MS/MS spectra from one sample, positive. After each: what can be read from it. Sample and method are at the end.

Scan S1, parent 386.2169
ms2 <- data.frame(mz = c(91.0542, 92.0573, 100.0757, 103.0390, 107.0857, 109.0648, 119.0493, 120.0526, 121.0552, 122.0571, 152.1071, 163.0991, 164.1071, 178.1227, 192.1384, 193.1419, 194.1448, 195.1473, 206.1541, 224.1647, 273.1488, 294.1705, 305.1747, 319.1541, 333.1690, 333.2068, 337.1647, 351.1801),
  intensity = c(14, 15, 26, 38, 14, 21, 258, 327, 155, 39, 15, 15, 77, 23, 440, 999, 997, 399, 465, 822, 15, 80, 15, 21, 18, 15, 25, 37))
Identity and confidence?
Best ion formula, uncertain: C19H32NO7+. This scan alone may not settle the call. RT = 475 s

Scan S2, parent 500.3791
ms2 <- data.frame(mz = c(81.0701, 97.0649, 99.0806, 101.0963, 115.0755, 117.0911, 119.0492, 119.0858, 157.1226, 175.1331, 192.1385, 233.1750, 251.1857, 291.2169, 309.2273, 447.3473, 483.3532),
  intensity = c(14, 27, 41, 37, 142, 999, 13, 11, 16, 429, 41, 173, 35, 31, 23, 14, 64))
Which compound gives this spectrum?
Likely PPG (8), CC(O)COC(C)COC(C)COC(C)COC(C)COC(C)COC(C)COC(C)CO (C24H50O9, [M+NH4]+). RT = 476 s.
Fragment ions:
- 483.3532 C24H51O9+ (NH3 lost)
- 233.1750 C12H25O4+
- 192.1385 C12H18NO+
- 175.1331 C9H19O3+
- 117.0911 C6H13O2+
- 115.0755 C6H11O2+
- 99.0806 C6H11O+
Possible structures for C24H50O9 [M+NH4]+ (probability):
- PPG (8), CC(O)COC(C)COC(C)COC(C)COC(C)COC(C)COC(C)COC(C)CO: 0.77
- OCCCOCCCOCCCOCCCOCCCOCCCOCCCOCCCO: 0.05
- CC(O)COC(C)COC(C)COC(C)COCC(C)OCC(C)OCC(C)OCC(C)O: 0.04
- not listed: 0.14

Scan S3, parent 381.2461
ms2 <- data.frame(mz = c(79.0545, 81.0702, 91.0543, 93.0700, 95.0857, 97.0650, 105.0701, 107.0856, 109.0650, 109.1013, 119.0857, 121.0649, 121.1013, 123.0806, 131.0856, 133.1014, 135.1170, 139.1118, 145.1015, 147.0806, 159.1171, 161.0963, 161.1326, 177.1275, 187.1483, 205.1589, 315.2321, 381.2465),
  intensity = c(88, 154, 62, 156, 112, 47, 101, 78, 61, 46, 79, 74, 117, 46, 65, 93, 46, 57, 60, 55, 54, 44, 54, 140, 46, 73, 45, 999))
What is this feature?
Candidate ion formulas, none certain: C22H37O3S+, score 0.57. Under C22H37O3S+: fragments: 315.2321 C21H31O2+, 205.1589 C14H21O+, 187.1483 C14H19+, 177.1275 C12H17O+, 161.1326 C12H17+, 161.0963 C11H13O+, 159.1171 C12H15+, 147.0806 C10H11O+, 145.1015 C11H13+, 139.1118 C9H15O+, 135.1170 C10H15+, 133.1014 C10H13+, 131.0856 C10H11+, 123.0806 C8H11O+, 121.1013 C9H13+, 121.0649 C8H9O+, 119.0857 C9H11+, 109.1013 C8H13+, 109.0650 C7H9O+, 107.0856 C8H11+, 105.0701 C8H9+, 97.0650 C6H9O+, 95.0857 C7H11+, 93.0700 C7H9+, 91.0543 C7H7+, 81.0702 C6H9+, 79.0545 C6H7+. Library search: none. RT = 479 s

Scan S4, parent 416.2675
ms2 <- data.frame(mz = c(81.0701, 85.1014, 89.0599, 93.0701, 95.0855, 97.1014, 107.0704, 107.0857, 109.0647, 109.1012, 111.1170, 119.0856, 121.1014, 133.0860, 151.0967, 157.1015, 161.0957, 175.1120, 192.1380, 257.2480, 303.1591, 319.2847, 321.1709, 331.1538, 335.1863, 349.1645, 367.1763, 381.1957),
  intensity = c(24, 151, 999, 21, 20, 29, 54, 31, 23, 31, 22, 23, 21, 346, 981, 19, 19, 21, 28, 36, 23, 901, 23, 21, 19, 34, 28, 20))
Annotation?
[M+NH4]+ of C18H38O7S; a weak lead is 2-[2-(2-dodecoxyethoxy)ethoxy]ethyl hydrogen sulfate, CCCCCCCCCCCCOCCOCCOCCOS(=O)(=O)O or something close to it. RT = 481 s.
Fragment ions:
- 319.2847 C18H39O4+ (H3NO3S lost)
- 151.0967 C6H15O4+
- 133.0860 C6H13O3+
- 107.0704 C4H11O3+
- 89.0599 C4H9O2+
- 85.1014 C6H13+
Possible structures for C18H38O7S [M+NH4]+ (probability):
- 2-[2-(2-dodecoxyethoxy)ethoxy]ethyl hydrogen sulfate, CCCCCCCCCCCCOCCOCCOCCOS(=O)(=O)O: 0.47
- not listed: 0.53

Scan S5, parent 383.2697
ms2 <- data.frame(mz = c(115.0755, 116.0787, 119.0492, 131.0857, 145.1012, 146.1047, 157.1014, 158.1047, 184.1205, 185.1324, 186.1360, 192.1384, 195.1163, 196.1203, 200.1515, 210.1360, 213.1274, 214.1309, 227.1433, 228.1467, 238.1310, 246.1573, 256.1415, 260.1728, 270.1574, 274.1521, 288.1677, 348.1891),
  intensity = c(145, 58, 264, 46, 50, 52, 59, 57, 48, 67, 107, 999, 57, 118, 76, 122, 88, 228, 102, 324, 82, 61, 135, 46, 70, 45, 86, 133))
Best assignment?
The ion is C24H35N2O2+. This scan alone may not settle the call. RT = 483 s.
Fragment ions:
- 227.1433 C16H19O+
- 213.1274 C15H17O+
- 210.1360 C11H18N2O2+•
- 196.1203 C10H16N2O2+•
- 195.1163 C15H15+
- 192.1384 C12H18NO+
- 185.1324 C14H17+
- 157.1014 C12H13+
- 145.1012 C11H13+
- 131.0857 C10H11+
- 119.0492 C8H7O+
- 115.0755 C6H11O2+

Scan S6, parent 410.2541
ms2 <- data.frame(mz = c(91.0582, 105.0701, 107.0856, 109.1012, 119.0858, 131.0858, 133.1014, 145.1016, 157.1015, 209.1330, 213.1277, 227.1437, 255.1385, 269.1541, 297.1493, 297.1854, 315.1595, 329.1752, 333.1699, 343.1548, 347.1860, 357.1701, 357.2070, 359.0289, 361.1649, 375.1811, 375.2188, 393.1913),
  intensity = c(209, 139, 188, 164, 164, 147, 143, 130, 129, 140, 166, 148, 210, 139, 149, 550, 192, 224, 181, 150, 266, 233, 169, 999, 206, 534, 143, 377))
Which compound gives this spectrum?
Likely formula C22H32O6 ([M+NH4]+, ion C22H36NO6+). RT = 483 s.
Fragment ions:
- 357.2070 C22H29O4+ (2 H2O + NH3 lost)
- 347.1860 C20H27O5+ (C2H9NO lost)
- 333.1699 C19H25O5+ (C3H11NO lost)
- 329.1752 C20H25O4+ (C2H11NO2 lost)
- 315.1595 C19H23O4+ (C3H13NO2 lost)
- 297.1854 C20H25O2+
- 297.1493 C19H21O3+
- 213.1277 C15H17O+
- 209.1330 C16H17+
- 157.1015 C12H13+
- 145.1016 C11H13+
- 133.1014 C10H13+
- 131.0858 C10H11+
- 119.0858 C9H11+
- 109.1012 C8H13+
- 107.0856 C8H11+
- 105.0701 C8H9+

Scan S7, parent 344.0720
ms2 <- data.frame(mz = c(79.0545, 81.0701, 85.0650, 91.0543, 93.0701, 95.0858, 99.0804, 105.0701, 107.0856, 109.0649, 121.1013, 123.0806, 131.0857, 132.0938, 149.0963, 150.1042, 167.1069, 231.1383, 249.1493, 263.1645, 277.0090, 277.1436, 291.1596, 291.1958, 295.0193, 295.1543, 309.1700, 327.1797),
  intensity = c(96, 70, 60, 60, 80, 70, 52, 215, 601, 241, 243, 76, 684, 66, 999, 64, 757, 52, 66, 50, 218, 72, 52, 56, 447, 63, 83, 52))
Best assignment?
Small ions: 131.0857 C10H11+, 123.0806 C8H11O+, 121.1013 C9H13+, 109.0649 C7H9O+, 107.0856 C8H11+, 105.0701 C8H9+, 99.0804 C6H11O+, 95.0858 C7H11+, 93.0701 C7H9+, 91.0543 C7H7+, 85.0650 C5H9O+, 81.0701 C6H9+, 79.0545 C6H7+. Candidate ion formulas, none certain: C15H19ClNO4S+, score 0.10. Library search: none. RT = 491 s

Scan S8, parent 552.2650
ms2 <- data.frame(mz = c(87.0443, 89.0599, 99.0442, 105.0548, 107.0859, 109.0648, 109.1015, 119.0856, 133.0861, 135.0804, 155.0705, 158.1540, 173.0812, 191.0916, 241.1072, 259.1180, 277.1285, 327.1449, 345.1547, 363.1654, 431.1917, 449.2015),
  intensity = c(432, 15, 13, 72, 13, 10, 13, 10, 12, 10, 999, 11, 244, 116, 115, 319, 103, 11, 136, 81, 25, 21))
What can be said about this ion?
Likely CC(O)CC(=O)OC(C)CC(=O)OC(C)CC(=O)OC(C)CC(=O)OC(C)CC(=O)OC(C)CC(=O)O (C24H38O13, [M+NH4]+). Class: Carboxylic acids and derivatives. RT = 492 s.
Fragment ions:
- 363.1654 C16H27O9+
- 345.1547 C16H25O8+
- 277.1285 C12H21O7+
- 259.1180 C12H19O6+
- 241.1072 C12H17O5+
- 191.0916 C8H15O5+
- 173.0812 C8H13O4+
- 155.0705 C8H11O3+
- 105.0548 C4H9O3+
- 87.0443 C4H7O2+
Possible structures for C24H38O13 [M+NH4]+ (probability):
- CC(O)CC(=O)OC(C)CC(=O)OC(C)CC(=O)OC(C)CC(=O)OC(C)CC(=O)OC(C)CC(=O)O: 0.76
- not listed: 0.24

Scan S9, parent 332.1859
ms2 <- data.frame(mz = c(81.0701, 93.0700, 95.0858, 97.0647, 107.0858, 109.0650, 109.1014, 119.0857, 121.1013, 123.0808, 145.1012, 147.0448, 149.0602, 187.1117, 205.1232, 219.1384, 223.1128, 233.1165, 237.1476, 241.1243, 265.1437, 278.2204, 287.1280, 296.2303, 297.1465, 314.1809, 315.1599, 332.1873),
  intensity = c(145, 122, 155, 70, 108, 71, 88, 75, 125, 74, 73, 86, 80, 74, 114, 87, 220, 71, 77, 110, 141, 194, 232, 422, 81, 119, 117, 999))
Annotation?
Likely formula C19H22O4 ([M+NH4]+, ion C19H26NO4+). RT = 492 s.
Fragment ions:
- 332.1873 C19H26NO4+ precursor
- 315.1599 C19H23O4+ (NH3 lost)
- 287.1280 C17H19O4+ (C2H7N lost)
- 265.1437 C15H21O4+ (C4H5N lost)
- 223.1128 C16H15O+
- 219.1384 C14H19O2+
- 205.1232 C13H17O2+
- 187.1117 C13H15O+
- 149.0602 C9H9O2+
- 147.0448 C9H7O2+
- 145.1012 C11H13+
- 123.0808 C8H11O+
- 121.1013 C9H13+
- 119.0857 C9H11+
- 109.1014 C8H13+
- 109.0650 C7H9O+
- 107.0858 C8H11+
- 97.0647 C6H9O+
- 95.0858 C7H11+
- 93.0700 C7H9+
- 81.0701 C6H9+

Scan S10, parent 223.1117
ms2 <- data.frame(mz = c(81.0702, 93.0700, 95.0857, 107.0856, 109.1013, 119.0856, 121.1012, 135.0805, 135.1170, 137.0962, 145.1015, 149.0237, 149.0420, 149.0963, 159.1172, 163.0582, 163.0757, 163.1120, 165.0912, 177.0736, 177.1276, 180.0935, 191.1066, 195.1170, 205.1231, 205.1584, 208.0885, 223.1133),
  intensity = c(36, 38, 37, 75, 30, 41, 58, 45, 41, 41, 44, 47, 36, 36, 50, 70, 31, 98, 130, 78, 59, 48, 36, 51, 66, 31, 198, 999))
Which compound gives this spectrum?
The ion is C16H15O+. This scan alone may not settle the call. RT = 493 s

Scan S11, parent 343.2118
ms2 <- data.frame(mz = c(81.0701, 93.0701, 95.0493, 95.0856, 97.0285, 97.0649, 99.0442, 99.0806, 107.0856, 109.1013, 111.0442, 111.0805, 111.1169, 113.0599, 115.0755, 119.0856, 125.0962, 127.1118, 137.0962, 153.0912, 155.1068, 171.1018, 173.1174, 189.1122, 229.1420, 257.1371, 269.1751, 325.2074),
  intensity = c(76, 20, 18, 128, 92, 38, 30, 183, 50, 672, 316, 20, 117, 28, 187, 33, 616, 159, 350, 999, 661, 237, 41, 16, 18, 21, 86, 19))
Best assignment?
Likely formula C18H30O6 ([M+H]+, ion C18H31O6+). RT = 497 s.
Fragment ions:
- 269.1751 C15H25O4+ (C3H6O2 lost)
- 173.1174 C9H17O3+
- 171.1018 C9H15O3+
- 155.1068 C9H15O2+
- 153.0912 C9H13O2+
- 137.0962 C9H13O+
- 127.1118 C8H15O+
- 125.0962 C8H13O+
- 115.0755 C6H11O2+
- 111.1169 C8H15+
- 111.0442 C6H7O2+
- 109.1013 C8H13+
- 107.0856 C8H11+
- 99.0806 C6H11O+
- 97.0285 C5H5O2+
- 95.0856 C7H11+
- 81.0701 C6H9+

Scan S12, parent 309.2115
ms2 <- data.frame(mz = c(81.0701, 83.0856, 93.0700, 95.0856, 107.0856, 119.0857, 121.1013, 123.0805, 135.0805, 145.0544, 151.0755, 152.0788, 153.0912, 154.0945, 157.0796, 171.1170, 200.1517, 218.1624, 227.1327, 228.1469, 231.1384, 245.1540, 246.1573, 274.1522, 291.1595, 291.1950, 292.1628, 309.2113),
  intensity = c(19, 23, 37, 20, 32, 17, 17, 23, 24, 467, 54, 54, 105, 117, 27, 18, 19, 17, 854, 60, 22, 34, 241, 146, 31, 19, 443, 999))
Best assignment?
Best ion formula, uncertain: C16H29N4S+. RT = 498 s.
Fragment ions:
- 309.2113 C16H29N4S+ precursor
- 227.1327 C10H19N4S+ (C6H10 lost)
- 145.0544 C4H9N4S+
- 93.0700 C7H9+

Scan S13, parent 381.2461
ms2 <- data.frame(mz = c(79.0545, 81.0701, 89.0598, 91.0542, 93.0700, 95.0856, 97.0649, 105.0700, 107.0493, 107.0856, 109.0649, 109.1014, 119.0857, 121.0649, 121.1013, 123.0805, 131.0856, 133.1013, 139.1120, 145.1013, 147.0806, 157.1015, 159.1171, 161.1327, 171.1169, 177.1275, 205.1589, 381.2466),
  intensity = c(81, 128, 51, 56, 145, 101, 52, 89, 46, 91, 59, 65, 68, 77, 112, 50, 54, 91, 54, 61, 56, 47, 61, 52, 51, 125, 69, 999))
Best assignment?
Candidate ion formulas, none certain: C22H37O3S+, score 0.58. Under C22H37O3S+: fragments: 205.1589 C14H21O+, 177.1275 C12H17O+, 171.1169 C13H15+, 161.1327 C12H17+, 159.1171 C12H15+, 157.1015 C12H13+, 147.0806 C10H11O+, 145.1013 C11H13+, 139.1120 C9H15O+, 133.1013 C10H13+, 131.0856 C10H11+, 123.0805 C8H11O+, 121.1013 C9H13+, 121.0649 C8H9O+, 119.0857 C9H11+, 109.1014 C8H13+, 109.0649 C7H9O+, 107.0856 C8H11+, 107.0493 C7H7O+, 105.0700 C8H9+, 97.0649 C6H9O+, 95.0856 C7H11+, 93.0700 C7H9+, 91.0542 C7H7+, 81.0701 C6H9+, 79.0545 C6H7+. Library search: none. RT = 500 s

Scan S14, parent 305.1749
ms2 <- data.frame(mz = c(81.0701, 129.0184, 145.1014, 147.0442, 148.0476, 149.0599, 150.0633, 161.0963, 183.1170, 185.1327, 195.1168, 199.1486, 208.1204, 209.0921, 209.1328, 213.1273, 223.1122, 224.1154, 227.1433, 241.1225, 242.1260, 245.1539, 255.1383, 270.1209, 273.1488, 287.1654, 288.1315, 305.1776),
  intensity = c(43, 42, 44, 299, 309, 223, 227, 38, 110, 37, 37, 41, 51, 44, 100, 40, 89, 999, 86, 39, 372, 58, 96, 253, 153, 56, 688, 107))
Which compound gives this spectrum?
The ion is C18H25O4+. This scan alone may not settle the call. Some main peaks are unassigned, so the spectrum may be mixed. RT = 503 s

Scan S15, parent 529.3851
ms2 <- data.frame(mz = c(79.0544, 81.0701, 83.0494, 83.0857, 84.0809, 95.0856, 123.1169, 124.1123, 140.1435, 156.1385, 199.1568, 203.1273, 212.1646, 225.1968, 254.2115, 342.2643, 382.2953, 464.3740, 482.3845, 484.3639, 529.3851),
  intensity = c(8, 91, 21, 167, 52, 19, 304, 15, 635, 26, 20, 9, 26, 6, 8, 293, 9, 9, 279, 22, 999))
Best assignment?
Best ion formula, uncertain: C28H53N2O7+. RT = 512 s.
Fragment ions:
- 529.3851 C28H53N2O7+ precursor
- 342.2643 C19H36NO4+
- 212.1646 C12H22NO2+
- 156.1385 C9H18NO+
- 140.1435 C9H18N+
- 123.1169 C9H15+
- 84.0809 C5H10N+
- 83.0857 C6H11+
- 81.0701 C6H9+

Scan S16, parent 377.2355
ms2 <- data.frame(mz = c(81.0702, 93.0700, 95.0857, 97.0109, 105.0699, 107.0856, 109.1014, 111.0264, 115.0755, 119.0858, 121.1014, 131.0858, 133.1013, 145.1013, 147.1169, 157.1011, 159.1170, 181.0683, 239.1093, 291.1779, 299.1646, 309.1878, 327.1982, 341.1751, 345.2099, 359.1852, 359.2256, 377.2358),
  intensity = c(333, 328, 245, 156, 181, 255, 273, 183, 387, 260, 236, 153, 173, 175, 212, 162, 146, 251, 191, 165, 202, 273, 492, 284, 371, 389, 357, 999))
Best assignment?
Losses from the precursor: H2O to 359.2256, CH4O to 345.2099. Small ions: 159.1170 C12H15+, 157.1011 C12H13+, 147.1169 C11H15+, 145.1013 C11H13+, 133.1013 C10H13+, 131.0858 C10H11+, 121.1014 C9H13+, 119.0858 C9H11+, 115.0755 C6H11O2+, 109.1014 C8H13+, 107.0856 C8H11+, 105.0699 C8H9+, 95.0857 C7H11+, 93.0700 C7H9+, 81.0702 C6H9+. Formula: undetermined. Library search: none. RT = 514 s

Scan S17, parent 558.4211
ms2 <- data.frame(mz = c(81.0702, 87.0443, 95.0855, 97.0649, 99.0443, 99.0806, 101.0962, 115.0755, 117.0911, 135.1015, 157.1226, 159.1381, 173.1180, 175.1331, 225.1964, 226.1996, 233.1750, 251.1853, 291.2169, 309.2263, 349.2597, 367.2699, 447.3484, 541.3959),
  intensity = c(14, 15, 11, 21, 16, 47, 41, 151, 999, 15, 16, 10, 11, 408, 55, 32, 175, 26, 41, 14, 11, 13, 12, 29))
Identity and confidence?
[M+NH4]+ of C27H56O10; best candidate, uncertain: PPG (9), CC(O)COC(C)COC(C)COC(C)COC(C)COC(C)COC(C)COC(C)COC(C)CO. RT = 517 s.
Fragment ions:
- 291.2169 C15H31O5+
- 233.1750 C12H25O4+
- 175.1331 C9H19O3+
- 117.0911 C6H13O2+
- 115.0755 C6H11O2+
- 101.0962 C6H13O+
- 99.0806 C6H11O+
Possible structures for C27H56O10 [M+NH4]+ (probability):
- PPG (9), CC(O)COC(C)COC(C)COC(C)COC(C)COC(C)COC(C)COC(C)COC(C)CO: 0.67
- not listed: 0.33

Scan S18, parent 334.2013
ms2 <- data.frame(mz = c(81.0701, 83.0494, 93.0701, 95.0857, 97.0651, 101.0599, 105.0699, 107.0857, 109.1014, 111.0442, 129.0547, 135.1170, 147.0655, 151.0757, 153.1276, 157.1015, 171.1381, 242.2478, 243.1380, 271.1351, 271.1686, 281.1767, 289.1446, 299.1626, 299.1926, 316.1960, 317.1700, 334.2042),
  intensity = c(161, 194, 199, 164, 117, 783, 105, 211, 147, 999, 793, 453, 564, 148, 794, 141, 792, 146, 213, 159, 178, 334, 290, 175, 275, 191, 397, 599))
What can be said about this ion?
Losses from the precursor: C2H7N to 289.1446, C3H9NO2 to 243.1380. Candidate ion formulas, none certain: C19H28NO4+, score 0.52. Under C19H28NO4+: fragment formulas: 289.1446 C17H21O4+, 243.1380 C16H19O2+, 171.1381 C10H19O2+, 157.1015 C12H13+, 153.1276 C10H17O+, 151.0757 C9H11O2+, 147.0655 C6H11O4+, 135.1170 C10H15+, 129.0547 C6H9O3+, 111.0442 C6H7O2+, 109.1014 C8H13+, 107.0857 C8H11+, 105.0699 C8H9+, 101.0599 C5H9O2+, 97.0651 C6H9O+, 95.0857 C7H11+, 93.0701 C7H9+, 83.0494 C5H7O+, 81.0701 C6H9+. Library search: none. RT = 519 s

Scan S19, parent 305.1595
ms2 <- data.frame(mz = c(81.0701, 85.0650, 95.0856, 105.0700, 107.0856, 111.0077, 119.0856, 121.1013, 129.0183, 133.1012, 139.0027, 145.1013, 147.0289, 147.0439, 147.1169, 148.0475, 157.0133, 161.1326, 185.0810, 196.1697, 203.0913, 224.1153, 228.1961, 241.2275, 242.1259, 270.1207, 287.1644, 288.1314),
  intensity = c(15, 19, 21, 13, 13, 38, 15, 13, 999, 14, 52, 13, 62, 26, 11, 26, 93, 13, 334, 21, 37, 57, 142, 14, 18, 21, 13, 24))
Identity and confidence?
[M+H]+ of C14H24O7; a weak lead is 5-butoxy-3-butoxycarbonyl-3-hydroxy-5-oxopentanoic acid, CCCCOC(=O)CC(O)(CC(=O)O)C(=O)OCCCC or something close to it. RT = 519 s.
Fragment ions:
- 185.0810 C9H13O4+
- 157.0133 C6H5O5+
- 147.0289 C5H7O5+
- 129.0183 C5H5O4+
Possible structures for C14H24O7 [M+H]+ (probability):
- 5-butoxy-3-butoxycarbonyl-3-hydroxy-5-oxopentanoic acid, CCCCOC(=O)CC(O)(CC(=O)O)C(=O)OCCCC: 0.30
- 1,3-Dibutyl citrate, CCCCOC(=O)CC(O)(CC(=O)OCCCC)C(=O)O: 0.22
- CCCCOC(=O)CC(O)(CC(=O)OCC)C(=O)OCC: 0.03
- not listed: 0.45

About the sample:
Source given for the study: environmental samples
Mass spectrometer: Q Exactive
Study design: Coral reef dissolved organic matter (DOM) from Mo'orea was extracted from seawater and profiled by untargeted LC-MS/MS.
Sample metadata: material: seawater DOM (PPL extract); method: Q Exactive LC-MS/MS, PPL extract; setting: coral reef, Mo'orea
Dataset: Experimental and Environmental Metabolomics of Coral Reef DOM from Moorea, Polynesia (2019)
